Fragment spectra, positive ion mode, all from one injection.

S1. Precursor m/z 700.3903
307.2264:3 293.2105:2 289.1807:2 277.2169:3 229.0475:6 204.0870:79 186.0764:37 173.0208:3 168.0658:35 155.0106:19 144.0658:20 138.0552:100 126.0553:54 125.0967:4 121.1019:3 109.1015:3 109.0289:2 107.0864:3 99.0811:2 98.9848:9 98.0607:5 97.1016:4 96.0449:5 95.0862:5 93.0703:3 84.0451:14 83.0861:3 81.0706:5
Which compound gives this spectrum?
Tentative composition C35H58NO13+. Confidence 0.66. Elutes at 9.9 min.
Peak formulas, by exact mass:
  204.0870 = C8H14NO5+
  186.0764 = C8H12NO4+
  168.0658 = C8H10NO3+
  144.0658 = C6H10NO3+
  138.0552 = C7H8NO2+
  126.0553 = C6H8NO2+
  98.0607 = C5H8NO+
  96.0449 = C5H6NO+
  95.0862 = C7H11+
  84.0451 = C4H6NO+
  81.0706 = C6H9+

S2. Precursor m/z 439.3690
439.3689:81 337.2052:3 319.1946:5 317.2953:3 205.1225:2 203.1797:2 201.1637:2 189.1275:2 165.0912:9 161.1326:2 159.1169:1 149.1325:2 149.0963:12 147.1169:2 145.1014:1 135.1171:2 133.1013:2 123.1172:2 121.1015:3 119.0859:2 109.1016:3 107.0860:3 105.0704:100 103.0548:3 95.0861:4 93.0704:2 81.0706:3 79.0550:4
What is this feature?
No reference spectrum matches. Formula: undetermined. Small ions: 149.0963 C10H13O+, 105.0704 C8H9+. Elutes at 10.0 min.

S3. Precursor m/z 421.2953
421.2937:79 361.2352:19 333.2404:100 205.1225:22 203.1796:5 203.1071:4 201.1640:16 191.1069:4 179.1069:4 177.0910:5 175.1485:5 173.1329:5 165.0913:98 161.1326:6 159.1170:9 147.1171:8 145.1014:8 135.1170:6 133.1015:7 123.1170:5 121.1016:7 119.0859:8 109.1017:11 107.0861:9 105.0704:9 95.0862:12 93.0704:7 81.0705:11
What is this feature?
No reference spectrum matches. Formula: undetermined. Small ions: 173.1329 C13H17+, 161.1326 C12H17+, 159.1170 C12H15+, 147.1171 C11H15+, 145.1014 C11H13+, 135.1170 C10H15+, 133.1015 C10H13+, 121.1016 C9H13+, 119.0859 C9H11+, 109.1017 C8H13+, 107.0861 C8H11+, 105.0704 C8H9+, 95.0862 C7H11+, 93.0704 C7H9+, 81.0705 C6H9+. Elutes at 10.0 min.

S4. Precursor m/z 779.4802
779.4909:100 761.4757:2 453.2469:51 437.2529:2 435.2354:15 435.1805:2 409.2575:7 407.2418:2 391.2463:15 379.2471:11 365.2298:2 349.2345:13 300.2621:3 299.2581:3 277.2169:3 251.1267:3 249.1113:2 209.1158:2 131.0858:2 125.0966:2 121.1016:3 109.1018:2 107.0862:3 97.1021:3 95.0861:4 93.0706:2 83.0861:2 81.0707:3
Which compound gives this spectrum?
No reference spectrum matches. Formula: undetermined. Small ions: 121.1016 C9H13+, 107.0862 C8H11+, 97.1021 C7H13+, 95.0861 C7H11+, 81.0707 C6H9+. Elutes at 10.0 min.

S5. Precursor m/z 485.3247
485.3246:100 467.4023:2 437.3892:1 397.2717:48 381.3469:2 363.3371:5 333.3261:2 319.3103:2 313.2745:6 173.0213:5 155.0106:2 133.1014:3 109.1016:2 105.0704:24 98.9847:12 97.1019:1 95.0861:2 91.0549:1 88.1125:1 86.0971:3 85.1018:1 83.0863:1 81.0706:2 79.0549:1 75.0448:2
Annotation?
Tentatively CC(CCC(=O)OCC=CCO)C1CCC2C3CCC4CC(O)CCC4(C)C3CC(O)C12C or a related isomer (C28H46O5, [M+Na]+). Another ion of the same compound would help confirm this. Confidence 0.58. Elutes at 10.0 min.
Peak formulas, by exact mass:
  485.3246 = precursor
  397.2717 = C24H38NaO3+ (loss of C4H8O2)
  313.2745 = C19H37O3+ (loss of C9H9NaO2)
  173.0213 = C8H6NaO3+
  133.1014 = C10H13+
  105.0704 = C8H9+
  95.0861 = C7H11+
  75.0448 = C3H7O2+

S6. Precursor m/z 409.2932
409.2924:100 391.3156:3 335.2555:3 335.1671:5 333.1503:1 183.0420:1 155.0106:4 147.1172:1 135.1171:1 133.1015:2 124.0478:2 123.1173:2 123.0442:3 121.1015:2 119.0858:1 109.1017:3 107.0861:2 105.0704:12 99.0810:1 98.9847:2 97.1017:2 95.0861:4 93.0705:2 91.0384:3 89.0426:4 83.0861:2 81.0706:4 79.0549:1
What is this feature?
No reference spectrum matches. Formula: undetermined. Small ions: 147.1172 C11H15+, 135.1171 C10H15+, 133.1015 C10H13+, 123.1173 C9H15+, 123.0442 C7H7O2+, 121.1015 C9H13+, 119.0858 C9H11+, 109.1017 C8H13+, 107.0861 C8H11+, 105.0704 C8H9+, 99.0810 C6H11O+, 97.1017 C7H13+, 95.0861 C7H11+, 93.0705 C7H9+, 83.0861 C6H11+, 81.0706 C6H9+, 79.0549 C6H7+. Elutes at 10.0 min.

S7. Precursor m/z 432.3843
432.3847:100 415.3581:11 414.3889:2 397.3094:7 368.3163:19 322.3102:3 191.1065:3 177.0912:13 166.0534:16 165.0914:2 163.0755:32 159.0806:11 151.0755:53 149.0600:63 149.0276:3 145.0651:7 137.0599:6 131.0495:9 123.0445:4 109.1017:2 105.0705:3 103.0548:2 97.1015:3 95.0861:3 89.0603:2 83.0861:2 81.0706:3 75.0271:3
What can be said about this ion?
Tentative composition C28H50NO2+. Likely class: Carboxylic acids and derivatives. Confidence 0.82. Elutes at 10.0 min.
Peak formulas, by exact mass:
  432.3847 = precursor
  415.3581 = C28H47O2+ (loss of NH3)
  322.3102 = C21H40NO+ (loss of C7H10O)
  191.1065 = C12H15O2+
  177.0912 = C11H13O2+
  163.0755 = C10H11O2+
  159.0806 = C11H11O+
  151.0755 = C9H11O2+
  149.0600 = C9H9O2+
  145.0651 = C10H9O+
  137.0599 = C8H9O2+
  131.0495 = C9H7O+
  123.0445 = C7H7O2+
  105.0705 = C8H9+
  97.1015 = C7H13+
  95.0861 = C7H11+
  81.0706 = C6H9+

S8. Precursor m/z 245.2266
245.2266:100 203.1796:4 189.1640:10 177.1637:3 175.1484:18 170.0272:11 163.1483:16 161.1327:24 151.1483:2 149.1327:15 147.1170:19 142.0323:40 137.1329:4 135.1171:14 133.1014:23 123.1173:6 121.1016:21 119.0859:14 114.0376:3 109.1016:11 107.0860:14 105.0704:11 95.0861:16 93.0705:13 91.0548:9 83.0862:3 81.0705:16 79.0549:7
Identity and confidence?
The ion is C18H29+. Confidence 1.00. Elutes at 10.1 min.
Possible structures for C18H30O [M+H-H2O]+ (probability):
  octadeca-7,9,12,15-tetraen-6-ol, CCC=CCC=CCC=CC=CC(O)CCCCC 0.44
  octadeca-3,6,10,12-tetraen-9-ol, CCC=CCC=CCC(O)C=CC=CCCCCC 0.06
  octadeca-4,6,9,12-tetraen-3-ol, CCCCCC=CCC=CCC=CC=CC(O)CC 0.04
  something else 0.46
Peak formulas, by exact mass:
  245.2266 = precursor
  203.1796 = C15H23+ (loss of C3H6)
  189.1640 = C14H21+ (loss of C4H8)
  177.1637 = C13H21+ (loss of C5H8)
  175.1484 = C13H19+ (loss of C5H10)
  163.1483 = C12H19+ (loss of C6H10)
  161.1327 = C12H17+ (loss of C6H12)
  151.1483 = C11H19+ (loss of C7H10)
  149.1327 = C11H17+ (loss of C7H12)
  147.1170 = C11H15+ (loss of C7H14)
  137.1329 = C10H17+ (loss of C8H12)
  135.1171 = C10H15+ (loss of C8H14)
  133.1014 = C10H13+ (loss of C8H16)
  123.1173 = C9H15+ (loss of C9H14)
  121.1016 = C9H13+ (loss of C9H16)
  119.0859 = C9H11+ (loss of C9H18)
  109.1016 = C8H13+ (loss of C10H16)
  107.0860 = C8H11+ (loss of C10H18)
  105.0704 = C8H9+ (loss of C10H20)
  95.0861 = C7H11+ (loss of C11H18)
  93.0705 = C7H9+ (loss of C11H20)
  91.0548 = C7H7+ (loss of C11H22)
  83.0862 = C6H11+ (loss of C12H18)
  81.0705 = C6H9+ (loss of C12H20)
  79.0549 = C6H7+ (loss of C12H22)

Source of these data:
Organism or sample type: Mus musculus
MS platform: Q Exactive
Study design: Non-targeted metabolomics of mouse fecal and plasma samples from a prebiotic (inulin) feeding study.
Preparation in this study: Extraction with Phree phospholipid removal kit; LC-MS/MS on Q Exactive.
Treatment: inulin prebiotic
Extract: Phree phospholipid removal kit
Material: feces
Title: Plasma and Fecal Samples
Keywords: metabolomics, plasma
